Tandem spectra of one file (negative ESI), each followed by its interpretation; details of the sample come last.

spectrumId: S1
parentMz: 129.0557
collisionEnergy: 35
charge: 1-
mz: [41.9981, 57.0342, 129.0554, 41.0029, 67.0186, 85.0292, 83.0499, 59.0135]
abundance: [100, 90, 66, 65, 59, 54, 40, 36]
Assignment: Composition C6H9O3-; not identified further. Retention time: 6.7 min.
Fragment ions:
129.0554 = C6H9O3- precursor
85.0292 = C4H5O2-
83.0499 = C5H7O-
67.0186 = C4H3O-
59.0135 = C2H3O2-
57.0342 = C3H5O-
41.0029 = C2HO-

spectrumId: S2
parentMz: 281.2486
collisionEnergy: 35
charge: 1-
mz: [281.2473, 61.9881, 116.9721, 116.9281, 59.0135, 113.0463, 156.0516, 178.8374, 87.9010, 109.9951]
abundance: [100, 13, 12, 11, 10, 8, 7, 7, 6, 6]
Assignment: Composition C18H33O2-; not identified further. Retention time: 6.7 min.

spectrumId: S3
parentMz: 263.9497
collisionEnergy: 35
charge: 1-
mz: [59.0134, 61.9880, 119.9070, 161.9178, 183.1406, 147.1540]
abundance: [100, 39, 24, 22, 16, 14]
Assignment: Likely inorganic or metal-containing ion. This scan alone may not settle the call. Retention time: 6.7 min.

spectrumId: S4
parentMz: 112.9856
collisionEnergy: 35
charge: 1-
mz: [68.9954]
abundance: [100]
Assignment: Tentatively Trifluoroacetic acid, O=C(O)C(F)(F)F or a related isomer (C2HF3O2, [M-H]-). Class: Carboxylic acids and derivatives. Retention time: 6.7 min.
Structure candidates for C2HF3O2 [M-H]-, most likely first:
Trifluoroacetic acid, O=C(O)C(F)(F)F: 0.49
something else: 0.51
Fragment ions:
68.9954 = CF3-

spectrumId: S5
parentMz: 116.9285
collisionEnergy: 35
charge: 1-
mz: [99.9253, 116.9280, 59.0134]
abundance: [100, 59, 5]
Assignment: Likely inorganic or metal-containing ion. This scan alone may not settle the call. Retention time: 6.7 min.

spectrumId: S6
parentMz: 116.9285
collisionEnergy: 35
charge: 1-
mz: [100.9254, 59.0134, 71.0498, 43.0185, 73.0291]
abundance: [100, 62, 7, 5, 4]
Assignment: Formula: undetermined. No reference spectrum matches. Retention time: 6.7 min.

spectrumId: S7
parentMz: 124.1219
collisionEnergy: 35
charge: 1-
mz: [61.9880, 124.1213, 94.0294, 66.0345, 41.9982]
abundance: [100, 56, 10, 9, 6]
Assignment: Formula: undetermined. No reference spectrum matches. Retention time: 6.7 min.

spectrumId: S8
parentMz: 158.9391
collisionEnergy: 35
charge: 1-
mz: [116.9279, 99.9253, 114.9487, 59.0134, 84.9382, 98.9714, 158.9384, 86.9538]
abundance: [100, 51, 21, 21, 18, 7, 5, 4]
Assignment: Likely inorganic or metal-containing ion. Retention time: 6.7 min.

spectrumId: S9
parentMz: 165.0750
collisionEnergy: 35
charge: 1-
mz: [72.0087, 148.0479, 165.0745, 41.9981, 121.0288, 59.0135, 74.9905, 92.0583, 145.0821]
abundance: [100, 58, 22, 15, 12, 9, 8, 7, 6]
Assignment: Likely Phenylalanine, NC(Cc1ccccc1)C(=O)O (C9H11NO2, [M-H]-). What was isolated is the M+1 isotope of that ion. Retention time: 6.7 min.

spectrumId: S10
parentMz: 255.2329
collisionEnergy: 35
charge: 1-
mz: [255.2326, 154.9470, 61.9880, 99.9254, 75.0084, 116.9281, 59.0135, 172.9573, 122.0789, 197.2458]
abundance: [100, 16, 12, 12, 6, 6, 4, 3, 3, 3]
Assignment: Composition C16H31O2-; not identified further. Retention time: 6.7 min.

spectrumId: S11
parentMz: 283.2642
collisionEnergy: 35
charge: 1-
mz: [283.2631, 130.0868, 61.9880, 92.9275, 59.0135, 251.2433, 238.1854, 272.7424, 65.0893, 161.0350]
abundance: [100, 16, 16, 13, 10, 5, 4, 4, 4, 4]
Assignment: Composition C18H35O2-; not identified further. Retention time: 6.7 min.

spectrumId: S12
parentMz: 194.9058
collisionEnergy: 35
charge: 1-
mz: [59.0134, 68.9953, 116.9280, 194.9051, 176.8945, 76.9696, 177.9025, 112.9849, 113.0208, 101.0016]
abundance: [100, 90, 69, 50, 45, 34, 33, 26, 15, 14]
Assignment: Likely iron adduct ion: FeC2H3O5S-. This scan alone may not settle the call. Retention time: 6.7 min.

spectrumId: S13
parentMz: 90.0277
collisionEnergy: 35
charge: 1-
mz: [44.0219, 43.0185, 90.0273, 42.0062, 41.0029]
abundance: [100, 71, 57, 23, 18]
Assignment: Composition C3H5O3-; not identified further. What was isolated is the M+1 isotope of that ion. Retention time: 6.8 min.

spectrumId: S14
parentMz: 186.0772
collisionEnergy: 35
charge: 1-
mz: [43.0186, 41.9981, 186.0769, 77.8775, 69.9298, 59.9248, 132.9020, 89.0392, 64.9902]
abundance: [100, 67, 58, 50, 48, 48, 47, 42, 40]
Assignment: Tentative composition C8H12NO4-. Retention time: 6.8 min.

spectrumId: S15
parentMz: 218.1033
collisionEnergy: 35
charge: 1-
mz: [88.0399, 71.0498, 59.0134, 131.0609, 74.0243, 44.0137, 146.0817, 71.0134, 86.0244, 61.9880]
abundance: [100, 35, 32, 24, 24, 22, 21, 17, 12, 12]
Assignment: Tentative composition C9H16NO5-. This spectrum alone may not be enough to confirm it. Retention time: 6.8 min.
Fragment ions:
146.0817 = C6H12NO3-
88.0399 = C3H6NO2-
86.0244 = C3H4NO2-
74.0243 = C2H4NO2-
71.0498 = C4H7O-
71.0134 = C3H3O2-
59.0134 = C2H3O2-
44.0137 = CH2NO-

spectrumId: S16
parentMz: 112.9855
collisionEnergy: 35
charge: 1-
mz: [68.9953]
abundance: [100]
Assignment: Tentatively Trifluoroacetic acid, O=C(O)C(F)(F)F or a related isomer (C2HF3O2, [M-H]-). Class: Carboxylic acids and derivatives. Retention time: 6.8 min.
Structure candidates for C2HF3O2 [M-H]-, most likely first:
Trifluoroacetic acid, O=C(O)C(F)(F)F: 0.49
something else: 0.51
Fragment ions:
68.9953 = CF3-

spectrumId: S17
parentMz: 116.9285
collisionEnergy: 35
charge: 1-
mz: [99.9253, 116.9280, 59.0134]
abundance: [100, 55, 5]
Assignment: Likely inorganic or metal-containing ion. This scan alone may not settle the call. Retention time: 6.8 min.

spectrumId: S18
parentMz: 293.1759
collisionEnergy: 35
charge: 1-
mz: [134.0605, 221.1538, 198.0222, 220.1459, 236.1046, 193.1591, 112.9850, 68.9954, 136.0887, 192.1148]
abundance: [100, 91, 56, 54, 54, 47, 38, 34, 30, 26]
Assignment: Composition C17H25O4-; not identified further. Much of the strong signal is not assigned to this ion. Retention time: 6.8 min.

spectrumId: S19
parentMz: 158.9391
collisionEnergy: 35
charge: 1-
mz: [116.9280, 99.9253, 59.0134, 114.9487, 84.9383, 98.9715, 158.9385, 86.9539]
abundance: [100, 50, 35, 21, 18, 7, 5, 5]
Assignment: Likely inorganic or metal-containing ion. Retention time: 6.8 min.

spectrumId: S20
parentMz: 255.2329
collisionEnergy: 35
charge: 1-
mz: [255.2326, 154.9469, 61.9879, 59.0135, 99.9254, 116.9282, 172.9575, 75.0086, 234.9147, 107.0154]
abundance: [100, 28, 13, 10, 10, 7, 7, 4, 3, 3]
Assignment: Composition C16H31O2-; not identified further. Retention time: 6.8 min.

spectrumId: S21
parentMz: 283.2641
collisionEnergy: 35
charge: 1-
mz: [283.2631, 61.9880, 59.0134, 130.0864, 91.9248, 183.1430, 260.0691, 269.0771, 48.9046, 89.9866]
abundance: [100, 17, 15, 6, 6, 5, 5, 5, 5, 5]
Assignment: Tentative composition C18H35O2-. Retention time: 6.8 min.

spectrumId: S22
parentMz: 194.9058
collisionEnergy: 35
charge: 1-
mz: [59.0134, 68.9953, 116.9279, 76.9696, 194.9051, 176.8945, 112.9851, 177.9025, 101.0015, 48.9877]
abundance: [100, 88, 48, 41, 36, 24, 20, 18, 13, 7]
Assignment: Losses from the precursor: H2O to 176.8945. Formula: undetermined. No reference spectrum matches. Retention time: 6.8 min.

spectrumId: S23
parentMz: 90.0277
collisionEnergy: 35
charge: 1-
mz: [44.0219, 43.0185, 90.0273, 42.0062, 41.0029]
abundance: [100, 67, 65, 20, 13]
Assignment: Composition C3H5O3-; not identified further. What was isolated is the M+1 isotope of that ion. Retention time: 6.8 min.

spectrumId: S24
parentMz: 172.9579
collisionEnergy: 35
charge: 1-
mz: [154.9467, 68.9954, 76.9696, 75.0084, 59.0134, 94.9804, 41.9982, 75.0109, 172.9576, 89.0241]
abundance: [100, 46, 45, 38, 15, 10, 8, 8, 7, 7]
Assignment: Tentative composition C2H5O5S2-. Retention time: 6.8 min.
Fragment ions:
172.9576 = C2H5O5S2- precursor
154.9467 = C2H3O4S2-
94.9804 = CH3O3S-
76.9696 = CHO2S-
75.0084 = C2H3O3-
59.0134 = C2H3O2-

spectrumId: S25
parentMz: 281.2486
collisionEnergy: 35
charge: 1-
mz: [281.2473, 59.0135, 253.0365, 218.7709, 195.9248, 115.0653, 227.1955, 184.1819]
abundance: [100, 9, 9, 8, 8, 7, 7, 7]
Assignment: Tentative composition C18H33O2-. Retention time: 6.8 min.

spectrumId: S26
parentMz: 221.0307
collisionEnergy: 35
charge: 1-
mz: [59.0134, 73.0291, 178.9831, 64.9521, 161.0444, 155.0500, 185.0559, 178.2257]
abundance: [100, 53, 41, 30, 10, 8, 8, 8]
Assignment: Losses from the precursor: C3H6 to 178.9831. Low-mass fragments fit 161.0444 C6H9O5-, 73.0291 C3H5O2-, 59.0134 C2H3O2-. Tentative formulas, best first: C8H13O3S2- 0.30. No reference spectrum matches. Retention time: 6.9 min.

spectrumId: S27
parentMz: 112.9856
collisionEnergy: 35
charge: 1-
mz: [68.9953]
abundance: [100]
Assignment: Tentatively Trifluoroacetic acid, O=C(O)C(F)(F)F or a related isomer (C2HF3O2, [M-H]-). Class: Carboxylic acids and derivatives. Retention time: 6.9 min.
Structure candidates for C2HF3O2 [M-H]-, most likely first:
Trifluoroacetic acid, O=C(O)C(F)(F)F: 0.49
something else: 0.51
Fragment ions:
68.9953 = CF3-

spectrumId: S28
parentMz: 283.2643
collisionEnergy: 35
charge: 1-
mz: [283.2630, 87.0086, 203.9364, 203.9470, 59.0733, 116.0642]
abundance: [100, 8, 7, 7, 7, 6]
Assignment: Tentative composition C18H35O2-. Retention time: 6.9 min.

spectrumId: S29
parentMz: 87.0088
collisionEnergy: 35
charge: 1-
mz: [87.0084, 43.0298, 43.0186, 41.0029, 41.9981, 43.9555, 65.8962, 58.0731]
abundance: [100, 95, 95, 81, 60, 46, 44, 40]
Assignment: Composition C3H3O3-; not identified further. Much of the strong signal is not assigned to this ion. Retention time: 6.9 min.

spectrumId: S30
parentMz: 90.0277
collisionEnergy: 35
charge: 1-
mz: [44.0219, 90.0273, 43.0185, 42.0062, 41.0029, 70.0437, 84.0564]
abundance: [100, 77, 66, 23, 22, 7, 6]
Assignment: Composition C3H5O3-; not identified further. What was isolated is the M+1 isotope of that ion. Retention time: 6.9 min.

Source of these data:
Sample origin: Homo sapiens
MS platform: Thermo Orbitrap Fusion Lumos Tribrid
Treatment: CD19 CAR T cell therapy
Clinical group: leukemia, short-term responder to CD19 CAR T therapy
Material: bone marrow serum
Method: HILIC negative
Time: day 28 after CAR T infusion
Sample metadata: outcome: Short term responders
Data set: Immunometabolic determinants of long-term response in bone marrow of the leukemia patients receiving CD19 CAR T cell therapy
